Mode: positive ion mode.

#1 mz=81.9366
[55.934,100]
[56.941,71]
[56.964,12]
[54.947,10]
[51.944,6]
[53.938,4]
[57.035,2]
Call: Likely inorganic or metal-containing ion. Confidence 0.80. Elutes at 4.2 min.

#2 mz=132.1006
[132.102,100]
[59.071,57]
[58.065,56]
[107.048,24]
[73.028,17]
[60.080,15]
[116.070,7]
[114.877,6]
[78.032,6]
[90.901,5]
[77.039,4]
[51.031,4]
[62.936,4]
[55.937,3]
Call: Ion C6H14NO2+, likely [M+H]+ of C6H13NO2; structure open. A better scan would help confirm this. Confidence 0.85. Elutes at 4.2 min.
Peaks:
  m/z 132.102 C6H14NO2+ (precursor)
  m/z 116.070 C5H10NO2+ (CH4 lost)
  m/z 73.028 C3H5O2+ (C3H9N lost)
  m/z 60.080 C3H10N+ (C3H4O2 lost)
  m/z 58.065 C3H8N+ (C3H6O2 lost)

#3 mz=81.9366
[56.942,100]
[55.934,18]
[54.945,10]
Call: Likely inorganic or metal-containing ion. Confidence 0.80. Elutes at 4.2 min.

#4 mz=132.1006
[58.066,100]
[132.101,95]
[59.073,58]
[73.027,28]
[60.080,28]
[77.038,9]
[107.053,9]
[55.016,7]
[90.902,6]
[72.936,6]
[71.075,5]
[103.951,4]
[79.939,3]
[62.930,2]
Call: Tentatively Beta-alanine betaine, C[N+](C)(C)CCC(=O)[O-] or a related isomer (C6H13NO2, [M+H]+). Confidence 0.52. Elutes at 4.2 min.
Possible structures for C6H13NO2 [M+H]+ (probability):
  Beta-alanine betaine, C[N+](C)(C)CCC(=O)[O-], p=0.45
  not listed, p=0.55
Peaks:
  m/z 132.101 C6H14NO2+ (precursor)
  m/z 73.027 C3H5O2+ (C3H9N lost)
  m/z 60.080 C3H10N+ (C3H4O2 lost)
  m/z 58.066 C3H8N+ (C3H6O2 lost)
  m/z 55.016 C3H3O+ (C3H11NO lost)

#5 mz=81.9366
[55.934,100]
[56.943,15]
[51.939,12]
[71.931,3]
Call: Likely inorganic or metal-containing ion. A better scan would help confirm this. Confidence 0.78. Elutes at 4.3 min.

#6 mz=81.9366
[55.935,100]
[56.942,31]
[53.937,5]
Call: Likely inorganic or metal-containing ion. Confidence 0.80. Elutes at 4.3 min.

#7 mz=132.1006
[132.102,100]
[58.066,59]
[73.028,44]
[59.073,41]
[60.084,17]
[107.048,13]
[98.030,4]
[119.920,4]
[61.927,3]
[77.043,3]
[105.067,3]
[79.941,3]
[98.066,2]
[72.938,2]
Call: Ion C6H14NO2+, likely [M+H]+ of C6H13NO2; structure open. A better scan would help confirm this. Confidence 0.85. Elutes at 4.3 min.
Peaks:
  m/z 132.102 C6H14NO2+ (precursor)
  m/z 73.028 C3H5O2+ (C3H9N lost)
  m/z 58.066 C3H8N+ (C3H6O2 lost)

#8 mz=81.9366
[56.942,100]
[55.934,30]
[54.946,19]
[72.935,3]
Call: Likely inorganic or metal-containing ion. Confidence 0.80. Elutes at 4.3 min.

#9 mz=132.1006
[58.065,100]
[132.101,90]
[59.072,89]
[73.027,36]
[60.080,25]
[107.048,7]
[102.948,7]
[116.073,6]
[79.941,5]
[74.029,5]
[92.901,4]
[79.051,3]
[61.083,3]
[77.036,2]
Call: Tentatively Beta-alanine betaine, C[N+](C)(C)CCC(=O)[O-] or a related isomer (C6H13NO2, [M+H]+). Confidence 0.52. Elutes at 4.3 min.
Possible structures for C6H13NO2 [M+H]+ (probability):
  Beta-alanine betaine, C[N+](C)(C)CCC(=O)[O-], p=0.45
  not listed, p=0.55
Peaks:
  m/z 132.101 C6H14NO2+ (precursor)
  m/z 73.027 C3H5O2+ (C3H9N lost)
  m/z 60.080 C3H10N+ (C3H4O2 lost)
  m/z 58.065 C3H8N+ (C3H6O2 lost)

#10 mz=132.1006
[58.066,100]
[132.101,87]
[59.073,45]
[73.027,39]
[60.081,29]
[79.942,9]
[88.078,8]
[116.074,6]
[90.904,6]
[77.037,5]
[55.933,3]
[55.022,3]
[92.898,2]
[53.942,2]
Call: Tentatively Beta-alanine betaine, C[N+](C)(C)CCC(=O)[O-] or a related isomer (C6H13NO2, [M+H]+). Confidence 0.52. Elutes at 4.4 min.
Possible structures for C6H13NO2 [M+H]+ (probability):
  Beta-alanine betaine, C[N+](C)(C)CCC(=O)[O-], p=0.44
  not listed, p=0.56
Peaks:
  m/z 132.101 C6H14NO2+ (precursor)
  m/z 73.027 C3H5O2+ (C3H9N lost)
  m/z 60.081 C3H10N+ (C3H4O2 lost)
  m/z 58.066 C3H8N+ (C3H6O2 lost)

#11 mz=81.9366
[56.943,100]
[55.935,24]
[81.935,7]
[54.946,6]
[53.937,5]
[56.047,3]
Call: Likely inorganic or metal-containing ion. Confidence 0.80. Elutes at 4.4 min.

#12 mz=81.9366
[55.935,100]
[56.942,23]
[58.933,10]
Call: Likely inorganic or metal-containing ion. A better scan would help confirm this. Confidence 0.78. Elutes at 4.4 min.

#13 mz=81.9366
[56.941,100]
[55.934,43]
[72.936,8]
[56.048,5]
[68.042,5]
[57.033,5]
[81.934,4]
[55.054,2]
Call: Likely inorganic or metal-containing ion. Confidence 0.80. Elutes at 4.4 min.

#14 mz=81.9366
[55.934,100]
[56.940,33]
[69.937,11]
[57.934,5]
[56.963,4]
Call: Likely inorganic or metal-containing ion. Confidence 0.80. Elutes at 4.4 min.

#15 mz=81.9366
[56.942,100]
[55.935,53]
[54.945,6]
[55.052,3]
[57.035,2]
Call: Likely inorganic or metal-containing ion. Confidence 0.80. Elutes at 4.4 min.

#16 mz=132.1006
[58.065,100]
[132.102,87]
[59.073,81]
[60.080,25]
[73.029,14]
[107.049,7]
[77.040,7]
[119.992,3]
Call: Tentatively Beta-alanine betaine, C[N+](C)(C)CCC(=O)[O-] or a related isomer (C6H13NO2, [M+H]+). Confidence 0.52. Elutes at 4.5 min.
Possible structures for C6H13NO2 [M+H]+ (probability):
  Beta-alanine betaine, C[N+](C)(C)CCC(=O)[O-], p=0.45
  not listed, p=0.55
Peaks:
  m/z 132.102 C6H14NO2+ (precursor)
  m/z 73.029 C3H5O2+ (C3H9N lost)
  m/z 60.080 C3H10N+ (C3H4O2 lost)
  m/z 58.065 C3H8N+ (C3H6O2 lost)

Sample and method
Organism or sample type: Antarctic bacteria
MS platform: Agilent QTOF
Run details: treatment: sodium nitroprusside (SNP)
Study: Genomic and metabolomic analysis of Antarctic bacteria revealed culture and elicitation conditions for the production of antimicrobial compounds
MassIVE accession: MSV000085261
